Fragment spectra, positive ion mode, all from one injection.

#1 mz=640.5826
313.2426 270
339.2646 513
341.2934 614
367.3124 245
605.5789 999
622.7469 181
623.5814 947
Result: Tentative composition C39H78NO5+. It comes off at 3412 s.

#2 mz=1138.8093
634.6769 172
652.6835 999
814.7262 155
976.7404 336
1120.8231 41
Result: Tentative composition C60H116NO18+. This scan alone may not settle the call. Estimated probability 0.70. It comes off at 3413 s.
Peaks:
  652.6835 C47H88+•
  976.7404 C57H102NO11+ (loss of C3H14O7)

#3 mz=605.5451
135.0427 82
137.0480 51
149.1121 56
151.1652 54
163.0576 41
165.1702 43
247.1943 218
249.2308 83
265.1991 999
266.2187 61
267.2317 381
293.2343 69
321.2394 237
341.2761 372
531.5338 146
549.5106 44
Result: Ion formula C39H73O4+; adduct and structure open. This scan alone may not settle the call. It comes off at 3424 s.

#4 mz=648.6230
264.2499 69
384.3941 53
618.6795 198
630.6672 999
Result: Ion formula C42H82NO3+; adduct and structure open. This scan alone may not settle the call. Much of the strong signal is not assigned to this ion. It comes off at 3425 s.

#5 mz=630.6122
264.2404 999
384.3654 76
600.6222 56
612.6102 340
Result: Tentative composition C42H80NO2+. This scan alone may not settle the call. Much of the strong signal is not assigned to this ion. It comes off at 3428 s.

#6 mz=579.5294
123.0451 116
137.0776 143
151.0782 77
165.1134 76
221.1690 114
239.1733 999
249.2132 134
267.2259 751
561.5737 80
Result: Ion formula C37H71O4+; adduct and structure open. This scan alone may not settle the call. It comes off at 3431 s.

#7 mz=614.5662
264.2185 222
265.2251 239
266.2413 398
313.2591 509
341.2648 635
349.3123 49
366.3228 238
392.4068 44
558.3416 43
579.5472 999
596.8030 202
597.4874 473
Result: Tentative composition C37H76NO5+. It comes off at 3435 s.

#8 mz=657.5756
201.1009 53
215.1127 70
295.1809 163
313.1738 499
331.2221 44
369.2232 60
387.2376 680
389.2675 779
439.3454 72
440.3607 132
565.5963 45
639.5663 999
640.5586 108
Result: Tentative composition C43H77O4+. It comes off at 3443 s.

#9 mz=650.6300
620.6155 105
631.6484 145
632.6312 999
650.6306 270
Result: Reads as inorganic or metal-containing ion. Estimated probability 0.80. It comes off at 3446 s.

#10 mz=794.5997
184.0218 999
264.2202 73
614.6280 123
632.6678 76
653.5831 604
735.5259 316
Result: Tentative composition C46H85NO7P+. It comes off at 3448 s.

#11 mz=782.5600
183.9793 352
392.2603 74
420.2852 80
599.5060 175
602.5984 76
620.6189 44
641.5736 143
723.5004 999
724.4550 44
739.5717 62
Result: Tentative composition C42H82NNaO8P+. It comes off at 3459 s.

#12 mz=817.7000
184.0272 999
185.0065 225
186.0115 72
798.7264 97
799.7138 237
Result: Tentative composition C47H96N2O6P+. What was isolated is the M+2 isotope of that ion. Estimated probability 0.61. It comes off at 3478 s.

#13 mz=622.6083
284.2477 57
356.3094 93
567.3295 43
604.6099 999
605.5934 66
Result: Tentative composition C40H80NO3+. This scan alone may not settle the call. It comes off at 3487 s.

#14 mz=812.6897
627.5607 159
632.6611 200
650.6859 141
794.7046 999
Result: Tentative composition C48H94NO8+. Much of the strong signal is not assigned to this ion. It comes off at 3490 s.

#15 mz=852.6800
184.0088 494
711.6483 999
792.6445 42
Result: Tentatively the lipid PC O-42:4 (C50H94NO7P, [M+H]+). This scan alone may not settle the call. Estimated probability 0.64. It comes off at 3491 s.

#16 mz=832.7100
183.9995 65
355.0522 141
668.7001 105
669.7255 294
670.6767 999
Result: Tentative composition C48H96NO9+. What was isolated is the M+2 isotope of that ion. It comes off at 3494 s.

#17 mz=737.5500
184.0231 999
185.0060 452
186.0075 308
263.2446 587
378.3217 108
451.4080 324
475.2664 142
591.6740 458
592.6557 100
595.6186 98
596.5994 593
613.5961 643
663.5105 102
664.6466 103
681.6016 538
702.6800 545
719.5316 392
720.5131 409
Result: Tentative composition C42H78N2O6P+. This scan alone may not settle the call. It comes off at 3499 s.

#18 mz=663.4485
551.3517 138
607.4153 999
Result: Ion formula C42H64O4P+; adduct and structure open. This scan alone may not settle the call. Much of the strong signal is not assigned to this ion. It comes off at 3505 s.

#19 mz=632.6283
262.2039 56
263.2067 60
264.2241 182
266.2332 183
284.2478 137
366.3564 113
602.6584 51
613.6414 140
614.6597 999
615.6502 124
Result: Reads as inorganic or metal-containing ion. This scan alone may not settle the call. Estimated probability 0.78. It comes off at 3506 s.

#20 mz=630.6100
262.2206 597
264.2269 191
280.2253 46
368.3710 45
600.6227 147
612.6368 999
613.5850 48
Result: Ion formula C42H80NO2+; adduct and structure open. This scan alone may not settle the call. Much of the strong signal is not assigned to this ion. It comes off at 3508 s.

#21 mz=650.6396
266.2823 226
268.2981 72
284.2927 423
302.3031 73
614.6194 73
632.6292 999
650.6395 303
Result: Tentatively the lipid Cer 42:1;O2 (C42H83NO3, [M+H]+). Estimated probability 0.51. It comes off at 3510 s.
Peaks:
  266.2823 C18H36N+
  268.2981 C18H38N+
  284.2927 C18H38NO+
  302.3031 C18H40NO2+
  614.6194 C42H80NO+ (loss of 2 H2O)
  632.6292 C42H82NO2+ (loss of H2O)
  650.6395 C42H84NO3+ (precursor)

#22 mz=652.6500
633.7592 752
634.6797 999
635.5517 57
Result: Reads as inorganic or metal-containing ion. This scan alone may not settle the call. Estimated probability 0.78. It comes off at 3511 s.

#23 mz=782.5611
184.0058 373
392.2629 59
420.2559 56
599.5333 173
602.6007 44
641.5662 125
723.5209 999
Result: Tentative composition C42H82NNaO8P+. This scan alone may not settle the call. It comes off at 3524 s.

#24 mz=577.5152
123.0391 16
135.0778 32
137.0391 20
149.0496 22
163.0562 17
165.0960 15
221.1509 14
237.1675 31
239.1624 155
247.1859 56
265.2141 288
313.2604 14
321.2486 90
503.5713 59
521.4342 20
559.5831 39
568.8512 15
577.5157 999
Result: Tentative composition C37H69O4+. This scan alone may not settle the call. Estimated probability 0.80. It comes off at 3526 s.
Peaks:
  239.1624 C14H23O3+
  265.2141 C17H29O2+
  577.5157 C37H69O4+ (precursor)

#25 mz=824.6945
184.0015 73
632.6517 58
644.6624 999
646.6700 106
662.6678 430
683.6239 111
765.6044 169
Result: Tentative composition C49H94NO8+. This scan alone may not settle the call. It comes off at 3531 s.

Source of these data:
Source: Homo sapiens
MS platform: LTQ Orbitrap Velos
Preparation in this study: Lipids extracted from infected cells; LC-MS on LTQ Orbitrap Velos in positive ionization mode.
Strain: 2B4
Material: cells
Method: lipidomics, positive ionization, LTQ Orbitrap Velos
Time: 60 h post-infection
Dose: MOI 5
Treatment: icSARS-CoV infection
Dataset: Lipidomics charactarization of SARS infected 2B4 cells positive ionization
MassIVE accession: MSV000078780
